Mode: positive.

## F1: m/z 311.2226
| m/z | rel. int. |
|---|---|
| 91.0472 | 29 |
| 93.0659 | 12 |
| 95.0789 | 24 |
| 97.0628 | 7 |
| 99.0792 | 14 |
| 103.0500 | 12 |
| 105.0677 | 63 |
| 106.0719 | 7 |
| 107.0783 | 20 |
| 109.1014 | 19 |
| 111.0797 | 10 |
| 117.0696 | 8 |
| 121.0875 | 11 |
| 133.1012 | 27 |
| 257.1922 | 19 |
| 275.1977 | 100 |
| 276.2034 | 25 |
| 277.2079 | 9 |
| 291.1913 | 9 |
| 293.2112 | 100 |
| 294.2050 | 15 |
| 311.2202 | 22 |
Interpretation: Likely formula C18H30O4 ([M+H]+, ion C18H31O4+). Estimated probability 0.81. Elutes at 1083 s.
Peak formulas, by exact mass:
- 97.0628 C6H9O+
- 99.0792 C6H11O+
- 109.1014 C8H13+
- 111.0797 C7H11O+
- 117.0696 C9H9+ (loss of C9H22O4)
- 133.1012 C10H13+ (loss of C8H18O4)
- 275.1977 C18H27O2+ (loss of 2 H2O)
- 293.2112 C18H29O3+ (loss of H2O)
- 311.2202 C18H31O4+ (precursor)

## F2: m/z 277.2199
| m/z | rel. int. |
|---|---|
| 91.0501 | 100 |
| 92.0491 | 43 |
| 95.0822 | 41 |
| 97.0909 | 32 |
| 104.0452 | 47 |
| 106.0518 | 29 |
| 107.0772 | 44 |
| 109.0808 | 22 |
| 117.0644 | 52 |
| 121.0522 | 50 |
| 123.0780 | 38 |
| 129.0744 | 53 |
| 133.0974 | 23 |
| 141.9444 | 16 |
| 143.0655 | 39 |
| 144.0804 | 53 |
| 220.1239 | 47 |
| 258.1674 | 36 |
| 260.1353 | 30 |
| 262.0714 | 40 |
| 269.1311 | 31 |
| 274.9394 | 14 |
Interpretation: Small ions: 117.0644 C4H9N2O2+. No confident formula. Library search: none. Elutes at 1087 s.

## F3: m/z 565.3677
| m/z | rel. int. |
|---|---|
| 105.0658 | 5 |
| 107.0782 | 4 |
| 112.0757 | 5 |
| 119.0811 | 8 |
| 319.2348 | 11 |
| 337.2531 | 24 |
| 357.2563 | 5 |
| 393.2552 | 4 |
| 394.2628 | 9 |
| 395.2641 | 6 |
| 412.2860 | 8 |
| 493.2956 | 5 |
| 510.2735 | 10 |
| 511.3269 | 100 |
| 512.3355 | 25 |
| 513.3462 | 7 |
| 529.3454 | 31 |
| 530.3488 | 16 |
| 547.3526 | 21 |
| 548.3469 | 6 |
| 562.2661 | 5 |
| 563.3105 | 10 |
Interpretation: Mass differences fit H2O to 547.3526, 3 H2O to 511.3269. No confident formula. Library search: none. Elutes at 1090 s.

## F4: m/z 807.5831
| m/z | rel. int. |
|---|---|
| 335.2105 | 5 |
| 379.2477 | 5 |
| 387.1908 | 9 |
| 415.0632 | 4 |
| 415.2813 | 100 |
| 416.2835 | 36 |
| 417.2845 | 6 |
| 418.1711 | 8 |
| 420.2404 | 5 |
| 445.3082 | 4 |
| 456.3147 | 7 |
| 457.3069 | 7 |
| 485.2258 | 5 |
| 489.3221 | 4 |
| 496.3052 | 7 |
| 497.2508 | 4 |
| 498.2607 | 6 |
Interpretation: Ion formula probably C48H80NaO8+. Estimated probability 0.60. Elutes at 1091 s.
Peak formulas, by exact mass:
- 379.2477 C22H35O5+
- 489.3221 C29H45O6+
- 497.2508 C27H38NaO7+

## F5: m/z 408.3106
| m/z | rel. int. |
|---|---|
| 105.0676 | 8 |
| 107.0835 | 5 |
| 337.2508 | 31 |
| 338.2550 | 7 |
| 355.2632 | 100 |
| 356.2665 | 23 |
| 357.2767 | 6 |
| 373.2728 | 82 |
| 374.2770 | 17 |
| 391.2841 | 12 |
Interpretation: Likely formula C24H38O4 ([M+NH4]+, ion C24H42NO4+). Likely class: Steroids and steroid derivatives. Estimated probability 0.99. Elutes at 1097 s.
Peak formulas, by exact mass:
- 107.0835 C8H11+
- 337.2508 C24H33O+ (loss of H9NO3)
- 355.2632 C24H35O2+ (loss of 2 H2O + NH3)
- 373.2728 C24H37O3+ (loss of H2O + NH3)
- 391.2841 C24H39O4+ (loss of NH3)
Ranked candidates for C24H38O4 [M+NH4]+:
- 3a,7k-chenodeoxy-cholic-acid, CC(CCC(=O)O)C1CCC2C3C(=O)CC4CC(O)CCC4(C)C3CCC12C: 30%
- 12alpha-hydroxy-3-oxo-5beta-cholan-24-oate, CC(CCC(=O)O)C1CCC2C3CCC4CC(=O)CCC4(C)C3CC(O)C12C: 17%
- CC(CCC(=O)O)C1CCC2C3CC(=O)C4CC(O)CCC4(C)C3CCC12C: 5%
- something else: 48%

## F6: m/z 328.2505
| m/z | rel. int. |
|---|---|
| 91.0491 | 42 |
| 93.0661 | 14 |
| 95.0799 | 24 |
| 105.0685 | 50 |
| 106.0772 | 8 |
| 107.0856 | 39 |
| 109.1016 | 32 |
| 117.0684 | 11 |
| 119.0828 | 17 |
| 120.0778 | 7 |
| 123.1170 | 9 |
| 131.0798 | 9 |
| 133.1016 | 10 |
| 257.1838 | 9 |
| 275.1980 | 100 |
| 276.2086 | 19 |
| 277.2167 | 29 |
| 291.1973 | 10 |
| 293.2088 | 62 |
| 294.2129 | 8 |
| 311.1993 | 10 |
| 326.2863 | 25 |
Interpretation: Mass differences fit H2O + NH3 to 293.2088. Tentative formulas, best first: C18H34NO4+ (score 0.91, explains 59%). Top candidate: [M+H]+ of C18H33NO4. Assuming C18H34NO4+: fragments: 293.2088 C18H29O3+, 275.1980 C18H27O2+, 133.1016 C10H13+, 123.1170 C9H15+, 117.0684 C9H9+, 109.1016 C8H13+, 107.0856 C8H11+, 105.0685 C8H9+. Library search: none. Elutes at 1098 s.

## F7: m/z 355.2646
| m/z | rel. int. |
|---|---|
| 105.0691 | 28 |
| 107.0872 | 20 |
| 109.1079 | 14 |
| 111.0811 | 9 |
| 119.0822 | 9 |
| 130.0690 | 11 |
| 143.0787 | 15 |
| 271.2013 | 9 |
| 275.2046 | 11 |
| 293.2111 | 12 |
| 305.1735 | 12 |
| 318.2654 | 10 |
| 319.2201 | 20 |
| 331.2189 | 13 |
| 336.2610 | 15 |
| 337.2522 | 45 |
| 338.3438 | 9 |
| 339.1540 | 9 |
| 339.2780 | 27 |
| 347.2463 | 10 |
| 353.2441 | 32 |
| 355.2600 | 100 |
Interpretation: Ion formula probably C24H35O2+. Possibly formed in the source. Elutes at 1099 s.

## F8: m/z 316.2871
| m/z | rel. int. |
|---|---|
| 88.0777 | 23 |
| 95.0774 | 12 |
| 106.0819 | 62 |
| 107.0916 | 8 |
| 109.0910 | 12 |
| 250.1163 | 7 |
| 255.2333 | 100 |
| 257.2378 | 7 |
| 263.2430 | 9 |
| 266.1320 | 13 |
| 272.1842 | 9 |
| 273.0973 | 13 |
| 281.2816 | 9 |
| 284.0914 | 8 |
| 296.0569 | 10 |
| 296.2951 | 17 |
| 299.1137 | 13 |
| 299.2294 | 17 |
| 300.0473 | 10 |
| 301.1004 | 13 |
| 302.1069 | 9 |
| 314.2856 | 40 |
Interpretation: Ion formula probably C18H38NO3+. Elutes at 1099 s.

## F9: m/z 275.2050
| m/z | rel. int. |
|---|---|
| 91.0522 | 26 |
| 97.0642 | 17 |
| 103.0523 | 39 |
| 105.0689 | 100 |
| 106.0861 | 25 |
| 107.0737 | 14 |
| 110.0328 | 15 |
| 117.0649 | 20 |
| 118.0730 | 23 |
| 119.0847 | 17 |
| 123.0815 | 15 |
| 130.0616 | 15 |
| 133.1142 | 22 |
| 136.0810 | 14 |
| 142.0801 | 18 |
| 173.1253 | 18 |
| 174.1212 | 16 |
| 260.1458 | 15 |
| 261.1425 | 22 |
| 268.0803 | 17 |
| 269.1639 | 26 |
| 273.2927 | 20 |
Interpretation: Small ions: 174.1212 C7H16N3O2+, 106.0861 C4H12NO2+. No confident formula. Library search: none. Elutes at 1100 s.

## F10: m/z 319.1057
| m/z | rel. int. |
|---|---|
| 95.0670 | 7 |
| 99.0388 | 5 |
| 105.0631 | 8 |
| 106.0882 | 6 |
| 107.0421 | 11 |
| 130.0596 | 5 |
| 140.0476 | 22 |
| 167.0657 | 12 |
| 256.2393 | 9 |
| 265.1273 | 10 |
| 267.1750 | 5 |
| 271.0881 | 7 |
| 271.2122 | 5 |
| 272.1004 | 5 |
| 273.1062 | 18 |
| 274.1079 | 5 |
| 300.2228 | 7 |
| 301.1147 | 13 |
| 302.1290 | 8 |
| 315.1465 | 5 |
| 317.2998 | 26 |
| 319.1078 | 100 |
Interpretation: No confident formula. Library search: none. Elutes at 1103 s.

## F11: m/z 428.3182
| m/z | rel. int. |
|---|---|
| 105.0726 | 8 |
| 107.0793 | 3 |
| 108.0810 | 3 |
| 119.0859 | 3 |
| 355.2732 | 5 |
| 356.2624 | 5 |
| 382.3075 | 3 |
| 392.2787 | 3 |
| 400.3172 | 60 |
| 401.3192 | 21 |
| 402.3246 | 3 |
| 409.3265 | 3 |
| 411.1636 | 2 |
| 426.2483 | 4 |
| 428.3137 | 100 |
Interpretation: Ion formula probably C27H42NO3+. Estimated probability 0.58. Elutes at 1107 s.
Peak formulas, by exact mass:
- 108.0810 C7H10N+
- 119.0859 C9H11+
- 382.3075 C26H40NO+ (loss of CH2O2)
- 400.3172 C26H42NO2+ (loss of CO)
- 428.3137 C27H42NO3+ (precursor)

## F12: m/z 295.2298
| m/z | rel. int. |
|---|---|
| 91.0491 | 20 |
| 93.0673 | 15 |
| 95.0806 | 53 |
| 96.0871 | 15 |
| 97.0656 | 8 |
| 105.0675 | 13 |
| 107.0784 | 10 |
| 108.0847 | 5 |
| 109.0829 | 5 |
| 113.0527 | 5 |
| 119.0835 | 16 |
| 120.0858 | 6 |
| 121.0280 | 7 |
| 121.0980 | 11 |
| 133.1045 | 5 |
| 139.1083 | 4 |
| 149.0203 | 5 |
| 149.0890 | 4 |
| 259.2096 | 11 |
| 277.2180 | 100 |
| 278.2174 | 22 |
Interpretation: Ion formula probably C18H31O3+. Much of the strong signal is not assigned to this ion. Elutes at 1108 s.

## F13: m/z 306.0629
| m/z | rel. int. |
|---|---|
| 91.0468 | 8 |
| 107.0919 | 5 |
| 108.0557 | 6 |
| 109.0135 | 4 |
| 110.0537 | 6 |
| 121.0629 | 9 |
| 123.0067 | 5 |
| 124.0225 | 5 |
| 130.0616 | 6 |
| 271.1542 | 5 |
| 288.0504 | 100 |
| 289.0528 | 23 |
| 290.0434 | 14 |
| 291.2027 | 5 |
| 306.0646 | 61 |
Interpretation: Mass differences fit H2O to 288.0504. Tentative formulas, best first: C14H12NO7+ (score 0.95, explains 57%). Top candidate: [M+H]+ of C14H11NO7. Assuming C14H12NO7+: assigned ions: 288.0504 C14H10NO6+, 124.0225 C2H6NO5+, 121.0629 C8H9O+, 109.0135 C2H5O5+. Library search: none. Elutes at 1108 s.

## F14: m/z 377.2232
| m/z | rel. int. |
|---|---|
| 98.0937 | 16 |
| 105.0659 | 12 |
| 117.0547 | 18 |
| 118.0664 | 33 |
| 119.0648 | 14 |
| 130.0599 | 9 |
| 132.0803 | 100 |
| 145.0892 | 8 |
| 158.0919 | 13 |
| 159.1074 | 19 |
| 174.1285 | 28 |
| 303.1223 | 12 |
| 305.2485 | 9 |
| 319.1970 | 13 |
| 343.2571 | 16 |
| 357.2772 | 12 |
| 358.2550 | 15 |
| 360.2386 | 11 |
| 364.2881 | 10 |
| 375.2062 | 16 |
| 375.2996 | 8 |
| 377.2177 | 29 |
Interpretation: Small ions: 132.0803 C9H10N+. No confident formula. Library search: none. Elutes at 1112 s.

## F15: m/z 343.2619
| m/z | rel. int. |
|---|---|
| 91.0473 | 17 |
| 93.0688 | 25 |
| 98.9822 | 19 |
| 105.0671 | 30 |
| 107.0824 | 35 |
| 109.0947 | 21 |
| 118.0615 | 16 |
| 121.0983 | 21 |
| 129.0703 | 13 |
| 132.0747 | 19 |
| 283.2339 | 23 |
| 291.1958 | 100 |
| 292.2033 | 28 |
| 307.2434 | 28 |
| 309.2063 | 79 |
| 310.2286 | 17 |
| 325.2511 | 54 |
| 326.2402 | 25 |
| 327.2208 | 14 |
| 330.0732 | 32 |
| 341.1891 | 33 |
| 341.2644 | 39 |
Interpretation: No confident formula. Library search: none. Elutes at 1114 s.

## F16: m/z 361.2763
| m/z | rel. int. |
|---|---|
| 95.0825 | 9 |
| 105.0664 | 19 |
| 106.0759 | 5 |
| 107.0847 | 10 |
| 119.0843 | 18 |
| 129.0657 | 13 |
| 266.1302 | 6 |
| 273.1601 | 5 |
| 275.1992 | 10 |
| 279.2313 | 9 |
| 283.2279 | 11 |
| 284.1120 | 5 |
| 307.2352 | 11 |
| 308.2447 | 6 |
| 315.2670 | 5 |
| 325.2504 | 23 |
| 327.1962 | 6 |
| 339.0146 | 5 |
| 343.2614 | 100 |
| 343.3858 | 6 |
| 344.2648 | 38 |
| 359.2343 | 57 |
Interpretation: Ion formula probably C23H37O3+. Estimated probability 0.90. Elutes at 1115 s.
Peak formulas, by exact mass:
- 107.0847 C8H11+
- 119.0843 C9H11+
- 275.1992 C18H27O2+ (loss of C5H10O)
- 279.2313 C18H31O2+ (loss of C5H6O)
- 283.2279 C17H31O3+ (loss of C6H6)
- 315.2670 C22H35O+ (loss of CH2O2)
- 325.2504 C23H33O+ (loss of 2 H2O)
- 343.2614 C23H35O2+ (loss of H2O)

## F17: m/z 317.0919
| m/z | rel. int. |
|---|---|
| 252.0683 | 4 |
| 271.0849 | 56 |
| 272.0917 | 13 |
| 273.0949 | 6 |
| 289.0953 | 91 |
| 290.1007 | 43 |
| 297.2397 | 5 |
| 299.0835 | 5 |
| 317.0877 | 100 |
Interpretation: Mass differences fit CO to 289.0953, CH2O2 to 271.0849. No confident formula. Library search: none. Elutes at 1117 s.

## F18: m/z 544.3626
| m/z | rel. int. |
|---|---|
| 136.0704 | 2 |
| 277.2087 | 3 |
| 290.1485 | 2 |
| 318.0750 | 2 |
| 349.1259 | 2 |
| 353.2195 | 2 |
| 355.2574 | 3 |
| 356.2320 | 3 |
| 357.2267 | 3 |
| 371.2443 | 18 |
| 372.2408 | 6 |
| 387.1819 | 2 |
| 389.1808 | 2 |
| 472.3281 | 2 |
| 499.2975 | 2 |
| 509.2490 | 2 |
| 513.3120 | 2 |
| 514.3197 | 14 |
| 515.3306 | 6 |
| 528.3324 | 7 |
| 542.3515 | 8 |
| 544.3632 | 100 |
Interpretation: Mass differences fit CH5N to 513.3120, C2H7N to 499.2975. No confident formula. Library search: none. Elutes at 1118 s.

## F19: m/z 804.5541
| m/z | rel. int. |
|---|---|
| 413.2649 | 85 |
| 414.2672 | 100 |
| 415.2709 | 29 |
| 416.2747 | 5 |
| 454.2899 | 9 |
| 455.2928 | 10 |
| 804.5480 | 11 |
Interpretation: Composition C48H76NaO8+; not identified further. The selected precursor is its M+1 isotope peak. Elutes at 1120 s.

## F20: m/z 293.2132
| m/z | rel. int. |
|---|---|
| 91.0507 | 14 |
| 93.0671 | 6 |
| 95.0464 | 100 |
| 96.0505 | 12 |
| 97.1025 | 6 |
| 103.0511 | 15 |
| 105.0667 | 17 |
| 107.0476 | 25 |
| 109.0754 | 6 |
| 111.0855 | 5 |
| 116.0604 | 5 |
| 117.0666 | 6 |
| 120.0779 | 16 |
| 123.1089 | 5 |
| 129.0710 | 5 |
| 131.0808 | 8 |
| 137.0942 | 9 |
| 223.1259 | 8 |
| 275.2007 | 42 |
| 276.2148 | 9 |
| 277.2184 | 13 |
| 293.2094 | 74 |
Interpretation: Likely formula C18H28O3 ([M+H]+, ion C18H29O3+). Elutes at 1122 s.

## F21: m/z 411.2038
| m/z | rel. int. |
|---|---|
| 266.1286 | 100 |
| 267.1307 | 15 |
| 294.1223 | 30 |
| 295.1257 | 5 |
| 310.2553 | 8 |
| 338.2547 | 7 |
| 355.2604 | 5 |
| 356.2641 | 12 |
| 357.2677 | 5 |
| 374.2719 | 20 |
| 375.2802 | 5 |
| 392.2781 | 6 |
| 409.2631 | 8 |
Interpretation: Likely formula C22H26N4O4 ([M+H]+, ion C22H27N4O4+). Estimated probability 0.84. Elutes at 1125 s.
Peak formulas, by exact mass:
- 266.1286 C16H16N3O+ (loss of C6H11NO3)
- 294.1223 C17H16N3O2+ (loss of C5H11NO2)
Ranked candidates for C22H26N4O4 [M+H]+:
- CC(C)C(NC(=O)C(NC(=O)c1cc2c(cn1)[nH]c1ccccc12)C(C)C)C(=O)O: 48%
- something else: 52%

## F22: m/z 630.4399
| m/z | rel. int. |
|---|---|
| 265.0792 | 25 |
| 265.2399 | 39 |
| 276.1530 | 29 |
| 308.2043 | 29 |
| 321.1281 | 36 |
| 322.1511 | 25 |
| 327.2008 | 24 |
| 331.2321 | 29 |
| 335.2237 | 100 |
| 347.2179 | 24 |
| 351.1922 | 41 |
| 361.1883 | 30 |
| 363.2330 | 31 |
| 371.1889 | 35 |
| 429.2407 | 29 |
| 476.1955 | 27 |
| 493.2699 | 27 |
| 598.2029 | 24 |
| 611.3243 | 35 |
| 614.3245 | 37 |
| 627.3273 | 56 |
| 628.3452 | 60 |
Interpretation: No confident formula. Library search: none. Elutes at 1136 s.

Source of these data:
MS platform: micrOTOF-Q II
Preparation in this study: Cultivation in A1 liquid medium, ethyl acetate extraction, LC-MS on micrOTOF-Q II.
Material: bacterial culture extract
Extract: ethyl acetate
Medium: A1 liquid medium
Run type: medium control
Method: micrOTOF-Q II
Title: Marine Bacteria from Sao / Brazil
